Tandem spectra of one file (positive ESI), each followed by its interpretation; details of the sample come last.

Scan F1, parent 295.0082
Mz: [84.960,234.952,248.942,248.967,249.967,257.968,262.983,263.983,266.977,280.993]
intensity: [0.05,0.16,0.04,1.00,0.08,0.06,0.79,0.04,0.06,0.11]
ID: Reads as inorganic or metal-containing ion. Retention time: 0.3 min.

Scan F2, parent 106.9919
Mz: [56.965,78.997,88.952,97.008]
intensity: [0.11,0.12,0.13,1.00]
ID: Likely aluminium adduct ion: AlCH4O4+. Retention time: 0.7 min.

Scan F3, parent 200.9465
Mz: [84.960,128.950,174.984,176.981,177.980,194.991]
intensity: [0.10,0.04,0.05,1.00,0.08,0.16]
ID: Reads as inorganic or metal-containing ion. Retention time: 0.7 min.

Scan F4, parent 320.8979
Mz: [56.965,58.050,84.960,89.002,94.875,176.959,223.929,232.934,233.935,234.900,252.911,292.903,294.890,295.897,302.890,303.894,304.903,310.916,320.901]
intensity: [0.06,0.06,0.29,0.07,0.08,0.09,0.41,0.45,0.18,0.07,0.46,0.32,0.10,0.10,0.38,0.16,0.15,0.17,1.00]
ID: Reads as inorganic or metal-containing ion. Retention time: 1.5 min.

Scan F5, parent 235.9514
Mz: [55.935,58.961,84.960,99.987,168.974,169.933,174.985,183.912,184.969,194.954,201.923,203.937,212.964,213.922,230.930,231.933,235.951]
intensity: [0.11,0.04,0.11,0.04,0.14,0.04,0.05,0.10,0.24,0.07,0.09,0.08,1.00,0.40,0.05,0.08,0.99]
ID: Reads as inorganic or metal-containing ion. Retention time: 2.1 min.

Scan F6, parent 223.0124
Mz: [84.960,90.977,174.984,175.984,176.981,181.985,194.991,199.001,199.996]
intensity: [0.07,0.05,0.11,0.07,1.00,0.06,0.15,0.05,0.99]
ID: Reads as metal adduct ion. Retention time: 2.3 min.

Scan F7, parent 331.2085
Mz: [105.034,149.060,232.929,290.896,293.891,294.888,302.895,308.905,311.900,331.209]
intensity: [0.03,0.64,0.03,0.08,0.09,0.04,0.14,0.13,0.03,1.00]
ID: Tentative composition C15H32NaO6+. Another ion of the same compound would help confirm this. Retention time: 3.5 min.

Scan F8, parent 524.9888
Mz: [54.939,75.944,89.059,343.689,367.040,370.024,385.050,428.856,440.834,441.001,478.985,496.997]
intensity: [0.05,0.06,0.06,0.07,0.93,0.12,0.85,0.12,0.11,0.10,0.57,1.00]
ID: Mass differences fit CH2O2 to 478.985. Ranked ion formulas (unconfirmed): C19H13N2O12S2+ (81% of fragment height). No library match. Retention time: 3.7 min.

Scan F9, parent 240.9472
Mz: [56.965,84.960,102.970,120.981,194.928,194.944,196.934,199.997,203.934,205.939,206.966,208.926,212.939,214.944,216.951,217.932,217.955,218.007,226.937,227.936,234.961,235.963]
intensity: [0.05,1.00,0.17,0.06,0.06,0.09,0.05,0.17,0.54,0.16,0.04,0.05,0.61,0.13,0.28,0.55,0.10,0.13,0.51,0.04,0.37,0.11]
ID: Reads as inorganic or metal-containing ion. Retention time: 3.7 min.

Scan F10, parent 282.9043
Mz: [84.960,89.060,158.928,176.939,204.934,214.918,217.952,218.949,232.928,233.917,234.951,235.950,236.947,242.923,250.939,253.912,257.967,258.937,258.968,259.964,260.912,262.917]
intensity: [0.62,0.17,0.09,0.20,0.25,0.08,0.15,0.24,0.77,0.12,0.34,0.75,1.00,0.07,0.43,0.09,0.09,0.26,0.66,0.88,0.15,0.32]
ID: Reads as inorganic or metal-containing ion. Retention time: 4.0 min.

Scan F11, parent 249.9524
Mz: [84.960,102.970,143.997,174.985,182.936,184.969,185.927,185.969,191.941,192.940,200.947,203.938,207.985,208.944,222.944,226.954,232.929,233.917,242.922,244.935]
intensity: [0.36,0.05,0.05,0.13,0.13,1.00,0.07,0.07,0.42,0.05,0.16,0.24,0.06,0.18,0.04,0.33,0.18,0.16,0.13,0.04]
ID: Reads as inorganic or metal-containing ion. Retention time: 5.0 min.

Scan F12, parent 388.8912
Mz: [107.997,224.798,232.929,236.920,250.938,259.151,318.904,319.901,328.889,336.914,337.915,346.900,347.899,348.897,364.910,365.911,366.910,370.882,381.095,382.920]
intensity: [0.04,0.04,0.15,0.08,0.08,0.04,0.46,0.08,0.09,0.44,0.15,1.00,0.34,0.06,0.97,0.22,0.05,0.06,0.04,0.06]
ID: Reads as inorganic or metal-containing ion. Retention time: 5.2 min.

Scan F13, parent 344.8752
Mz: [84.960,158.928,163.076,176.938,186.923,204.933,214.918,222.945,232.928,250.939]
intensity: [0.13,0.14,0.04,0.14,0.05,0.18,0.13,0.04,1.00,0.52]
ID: Reads as inorganic or metal-containing ion. Retention time: 5.2 min.

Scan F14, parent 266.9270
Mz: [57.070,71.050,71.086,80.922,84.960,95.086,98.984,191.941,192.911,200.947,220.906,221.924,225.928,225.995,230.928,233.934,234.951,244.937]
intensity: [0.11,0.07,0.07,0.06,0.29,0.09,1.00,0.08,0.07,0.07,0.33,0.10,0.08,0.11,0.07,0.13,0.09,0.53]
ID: Reads as inorganic or metal-containing ion. Retention time: 5.4 min.

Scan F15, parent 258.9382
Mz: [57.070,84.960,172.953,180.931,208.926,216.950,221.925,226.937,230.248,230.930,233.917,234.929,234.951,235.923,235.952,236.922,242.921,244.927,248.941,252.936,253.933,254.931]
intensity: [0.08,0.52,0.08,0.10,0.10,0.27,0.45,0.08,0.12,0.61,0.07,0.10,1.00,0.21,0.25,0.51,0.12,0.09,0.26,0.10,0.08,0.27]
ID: Reads as inorganic or metal-containing ion. Retention time: 6.3 min.

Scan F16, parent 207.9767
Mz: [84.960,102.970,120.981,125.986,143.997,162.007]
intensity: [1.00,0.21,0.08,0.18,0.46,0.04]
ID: Reads as inorganic or metal-containing ion. Retention time: 7.0 min.

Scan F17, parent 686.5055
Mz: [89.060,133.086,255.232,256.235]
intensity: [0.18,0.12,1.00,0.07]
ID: Tentatively CCCCCCCCCCCCCC(=O)OCCOCCOCCOCCOCCOCCOCCOCCOCCOCCO or a related isomer (C34H68O12, [M+NH4]+). Class: Fatty Acyls. Retention time: 7.3 min.
Chance of each structure for C34H68O12 [M+NH4]+: CCCCCCCCCCCCCC(=O)OCCOCCOCCOCCOCCOCCOCCOCCOCCOCCO 37%; none of these 63%
Peak assignments: 255.232 C16H31O2+; 133.086 C6H13O3+; 89.060 C4H9O2+

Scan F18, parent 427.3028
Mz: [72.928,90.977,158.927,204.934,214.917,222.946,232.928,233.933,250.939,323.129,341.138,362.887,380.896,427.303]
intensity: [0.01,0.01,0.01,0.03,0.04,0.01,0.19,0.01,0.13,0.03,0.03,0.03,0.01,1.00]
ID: Tentative composition C22H44NaO6+. Another ion of the same compound would help confirm this. Retention time: 7.4 min.

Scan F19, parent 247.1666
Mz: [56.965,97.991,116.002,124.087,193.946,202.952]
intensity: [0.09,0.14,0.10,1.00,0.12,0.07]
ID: Tentative composition C12H19N6+. This spectrum alone may not be enough to confirm it. Retention time: 7.5 min.
Peak assignments: 124.087 C6H10N3+

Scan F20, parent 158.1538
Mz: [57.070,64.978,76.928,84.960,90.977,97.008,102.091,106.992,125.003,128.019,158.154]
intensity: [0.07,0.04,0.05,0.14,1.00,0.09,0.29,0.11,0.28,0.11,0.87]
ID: Tentative composition C9H20NO+. This spectrum alone may not be enough to confirm it. Much of the strong signal is not assigned to this ion. Retention time: 7.6 min.

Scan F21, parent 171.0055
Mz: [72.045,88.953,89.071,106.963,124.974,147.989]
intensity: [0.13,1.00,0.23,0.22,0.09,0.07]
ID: Formula: undetermined. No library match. Retention time: 7.6 min.

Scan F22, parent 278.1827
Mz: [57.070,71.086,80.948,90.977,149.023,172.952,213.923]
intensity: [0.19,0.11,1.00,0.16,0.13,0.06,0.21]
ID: Formula: undetermined. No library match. Retention time: 7.8 min.

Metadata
Instrument: Q Exactive
Study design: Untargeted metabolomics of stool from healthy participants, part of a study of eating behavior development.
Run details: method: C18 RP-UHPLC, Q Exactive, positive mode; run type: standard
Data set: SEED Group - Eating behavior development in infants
Keywords: Metabolomics
